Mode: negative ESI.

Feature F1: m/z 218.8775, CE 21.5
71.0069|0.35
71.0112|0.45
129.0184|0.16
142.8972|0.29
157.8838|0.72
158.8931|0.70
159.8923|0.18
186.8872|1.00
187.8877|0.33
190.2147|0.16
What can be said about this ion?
Reads as inorganic or metal-containing ion. Observed at 17.1 min.

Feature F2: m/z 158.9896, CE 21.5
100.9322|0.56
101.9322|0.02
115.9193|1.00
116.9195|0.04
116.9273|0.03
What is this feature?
Reads as inorganic or metal-containing ion. The spectrum may be mixed. Observed at 17.1 min.

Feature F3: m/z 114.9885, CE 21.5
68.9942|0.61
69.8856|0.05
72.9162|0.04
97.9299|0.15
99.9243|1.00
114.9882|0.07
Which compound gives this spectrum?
Reads as inorganic or metal-containing ion. This scan alone may not settle the call. The spectrum may be mixed. Observed at 17.1 min.

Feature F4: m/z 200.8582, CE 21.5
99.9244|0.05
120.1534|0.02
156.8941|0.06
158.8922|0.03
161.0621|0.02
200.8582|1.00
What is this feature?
Reads as inorganic or metal-containing ion. Observed at 17.1 min.

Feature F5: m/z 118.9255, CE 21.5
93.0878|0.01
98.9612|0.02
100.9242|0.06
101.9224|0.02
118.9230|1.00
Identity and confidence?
Reads as inorganic or metal-containing ion. Observed at 17.1 min.

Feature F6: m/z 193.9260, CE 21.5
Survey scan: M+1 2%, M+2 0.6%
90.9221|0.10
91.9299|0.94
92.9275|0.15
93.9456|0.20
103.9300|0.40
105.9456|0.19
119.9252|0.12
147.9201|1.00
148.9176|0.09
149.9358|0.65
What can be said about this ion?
Reads as inorganic or metal-containing ion. Observed at 17.1 min.

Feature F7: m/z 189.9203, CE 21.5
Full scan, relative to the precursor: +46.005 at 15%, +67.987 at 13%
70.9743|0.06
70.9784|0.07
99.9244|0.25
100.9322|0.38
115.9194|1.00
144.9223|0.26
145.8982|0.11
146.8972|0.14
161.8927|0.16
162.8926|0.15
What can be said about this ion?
Reads as inorganic or metal-containing ion. Observed at 17.1 min.

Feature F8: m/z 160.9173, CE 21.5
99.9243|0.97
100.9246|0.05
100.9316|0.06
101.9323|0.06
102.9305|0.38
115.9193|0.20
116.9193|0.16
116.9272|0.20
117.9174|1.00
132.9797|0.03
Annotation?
Reads as inorganic or metal-containing ion. The spectrum may be mixed. Observed at 17.1 min.

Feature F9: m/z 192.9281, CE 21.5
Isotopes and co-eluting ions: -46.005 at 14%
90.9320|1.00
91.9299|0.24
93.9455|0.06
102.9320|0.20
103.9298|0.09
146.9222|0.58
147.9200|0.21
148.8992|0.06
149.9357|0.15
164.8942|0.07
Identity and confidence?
Reads as inorganic or metal-containing ion. Observed at 17.1 min.

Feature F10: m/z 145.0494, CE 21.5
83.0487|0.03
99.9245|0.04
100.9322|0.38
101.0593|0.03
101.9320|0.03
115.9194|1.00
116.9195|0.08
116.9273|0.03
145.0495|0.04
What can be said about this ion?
Reads as inorganic or metal-containing ion. The spectrum may be mixed. Observed at 17.1 min.

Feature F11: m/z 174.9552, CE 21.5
99.9243|0.04
115.0728|0.04
131.8750|0.04
146.9601|1.00 [C3ClN2O3- (loss of CO)]
148.0085|0.03
174.9552|0.23 [C4ClN2O4- precursor]
Annotation?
Tentative composition C4ClN2O4-. Observed at 17.1 min.
Structure candidates for C4HClN2O4 [M-H]-, most likely first: 0.14 1-chloro-1,3-diazinane-2,4,5,6-tetrone, O=C1NC(=O)N(Cl)C(=O)C1=O | 0.09 O=C1NC(=O)C(=O)N(Cl)C1=O (in silico) | 0.77 other

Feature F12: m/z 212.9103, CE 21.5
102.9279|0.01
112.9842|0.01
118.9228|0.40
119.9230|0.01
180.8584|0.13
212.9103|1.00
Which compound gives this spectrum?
Reads as inorganic or metal-containing ion. Observed at 17.1 min.

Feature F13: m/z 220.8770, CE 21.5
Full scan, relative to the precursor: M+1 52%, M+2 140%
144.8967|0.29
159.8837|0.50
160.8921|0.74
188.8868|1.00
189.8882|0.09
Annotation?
Reads as inorganic or metal-containing ion. Observed at 17.1 min.

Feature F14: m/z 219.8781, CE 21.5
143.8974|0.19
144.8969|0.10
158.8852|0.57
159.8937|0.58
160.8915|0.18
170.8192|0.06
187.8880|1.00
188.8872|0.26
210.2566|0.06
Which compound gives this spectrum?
Reads as inorganic or metal-containing ion. Observed at 17.1 min.

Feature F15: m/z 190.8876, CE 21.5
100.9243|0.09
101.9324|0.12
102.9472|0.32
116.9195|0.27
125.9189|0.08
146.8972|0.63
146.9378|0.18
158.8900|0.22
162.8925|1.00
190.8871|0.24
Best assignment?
Reads as inorganic or metal-containing ion. The spectrum may be mixed. Observed at 17.1 min.

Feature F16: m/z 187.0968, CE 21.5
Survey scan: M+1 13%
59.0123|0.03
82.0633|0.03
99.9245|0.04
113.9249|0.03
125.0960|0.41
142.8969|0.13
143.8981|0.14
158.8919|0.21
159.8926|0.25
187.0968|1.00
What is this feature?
Reads as inorganic or metal-containing ion. This scan alone may not settle the call. Observed at 17.1 min.

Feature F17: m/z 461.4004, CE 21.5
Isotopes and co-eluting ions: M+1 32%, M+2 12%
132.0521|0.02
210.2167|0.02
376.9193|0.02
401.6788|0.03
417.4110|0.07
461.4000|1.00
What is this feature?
Tentative composition C30H53O3-. Observed at 17.1 min.

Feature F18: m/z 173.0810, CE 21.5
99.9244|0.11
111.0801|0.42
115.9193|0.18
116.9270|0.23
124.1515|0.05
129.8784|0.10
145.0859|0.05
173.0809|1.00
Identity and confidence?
Reads as inorganic or metal-containing ion. This scan alone may not settle the call. Observed at 17.1 min.

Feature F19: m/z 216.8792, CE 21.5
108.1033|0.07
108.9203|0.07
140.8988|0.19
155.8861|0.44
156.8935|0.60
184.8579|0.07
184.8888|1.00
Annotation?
Reads as inorganic or metal-containing ion. Observed at 17.2 min.

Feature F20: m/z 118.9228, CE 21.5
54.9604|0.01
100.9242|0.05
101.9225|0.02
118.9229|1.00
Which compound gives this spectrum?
Reads as inorganic or metal-containing ion. This scan alone may not settle the call. Observed at 17.2 min.

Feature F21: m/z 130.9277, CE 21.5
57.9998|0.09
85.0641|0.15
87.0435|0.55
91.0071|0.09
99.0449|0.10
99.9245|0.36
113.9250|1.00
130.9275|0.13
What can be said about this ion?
Reads as inorganic or metal-containing ion. Observed at 17.2 min.

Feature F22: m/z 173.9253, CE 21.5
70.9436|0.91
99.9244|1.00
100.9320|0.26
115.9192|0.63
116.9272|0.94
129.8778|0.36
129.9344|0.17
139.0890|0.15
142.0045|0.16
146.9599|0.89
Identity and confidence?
Reads as inorganic or metal-containing ion. Observed at 17.2 min.

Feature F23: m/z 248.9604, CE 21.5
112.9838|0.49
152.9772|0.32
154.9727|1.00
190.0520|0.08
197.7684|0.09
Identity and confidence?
Reads as inorganic or metal-containing ion. Observed at 17.2 min.

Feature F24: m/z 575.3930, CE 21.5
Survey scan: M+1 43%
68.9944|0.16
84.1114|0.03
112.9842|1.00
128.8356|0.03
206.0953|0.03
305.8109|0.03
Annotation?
Tentative composition C32H54F3O5-. This ion alone may not settle the call. Observed at 17.2 min.

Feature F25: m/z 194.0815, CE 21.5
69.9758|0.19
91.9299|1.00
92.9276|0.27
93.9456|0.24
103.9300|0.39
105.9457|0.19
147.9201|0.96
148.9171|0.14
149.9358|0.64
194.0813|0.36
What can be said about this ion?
Reads as inorganic or metal-containing ion. The spectrum may be mixed. Observed at 17.2 min.

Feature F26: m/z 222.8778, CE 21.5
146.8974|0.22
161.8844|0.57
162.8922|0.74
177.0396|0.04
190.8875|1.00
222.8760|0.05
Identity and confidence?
Reads as inorganic or metal-containing ion. Observed at 17.2 min.

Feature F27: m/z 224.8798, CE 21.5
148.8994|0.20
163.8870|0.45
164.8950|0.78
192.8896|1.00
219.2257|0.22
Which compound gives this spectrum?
Reads as inorganic or metal-containing ion. Observed at 17.2 min.

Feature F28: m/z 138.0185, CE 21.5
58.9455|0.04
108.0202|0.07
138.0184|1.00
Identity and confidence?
Reads as inorganic or metal-containing ion. This scan alone may not settle the call. Observed at 17.2 min.

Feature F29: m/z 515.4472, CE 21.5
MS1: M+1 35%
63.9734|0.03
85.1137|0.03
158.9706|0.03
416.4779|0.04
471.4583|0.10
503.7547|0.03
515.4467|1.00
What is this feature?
Tentative composition C34H59O3-. This scan alone may not settle the call. Observed at 17.3 min.

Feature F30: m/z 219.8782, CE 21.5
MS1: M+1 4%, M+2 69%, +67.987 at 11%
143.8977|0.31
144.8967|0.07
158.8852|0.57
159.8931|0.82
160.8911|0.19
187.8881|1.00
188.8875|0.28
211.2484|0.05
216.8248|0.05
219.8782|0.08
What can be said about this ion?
Reads as inorganic or metal-containing ion. Observed at 17.3 min.

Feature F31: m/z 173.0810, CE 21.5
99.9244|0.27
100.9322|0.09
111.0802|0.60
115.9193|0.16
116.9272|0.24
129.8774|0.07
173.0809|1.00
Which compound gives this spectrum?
Reads as inorganic or metal-containing ion. This scan alone may not settle the call. Observed at 17.3 min.

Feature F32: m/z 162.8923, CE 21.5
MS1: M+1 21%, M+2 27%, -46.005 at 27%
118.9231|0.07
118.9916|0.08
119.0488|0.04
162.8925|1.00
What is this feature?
Reads as inorganic or metal-containing ion. This scan alone may not settle the call. Observed at 17.3 min.

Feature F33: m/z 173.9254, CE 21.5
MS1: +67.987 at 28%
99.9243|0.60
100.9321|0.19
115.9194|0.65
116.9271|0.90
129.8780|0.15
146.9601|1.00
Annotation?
Reads as inorganic or metal-containing ion. Observed at 17.4 min.

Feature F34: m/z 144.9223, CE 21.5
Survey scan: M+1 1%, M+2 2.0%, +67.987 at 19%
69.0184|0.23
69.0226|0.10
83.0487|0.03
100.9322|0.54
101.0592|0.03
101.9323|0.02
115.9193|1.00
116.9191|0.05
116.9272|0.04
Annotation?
Reads as inorganic or metal-containing ion. Observed at 17.4 min.

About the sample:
Species: Solanum lycopersicum
MS platform: Thermo Q Exactive Plus Orbitrap
Material: roots
Strain: Moneymaker
Extract: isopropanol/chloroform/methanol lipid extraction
Treatment: hypoxia (48 h waterlogging)
Method: C30 reversed phase, negative mode
Data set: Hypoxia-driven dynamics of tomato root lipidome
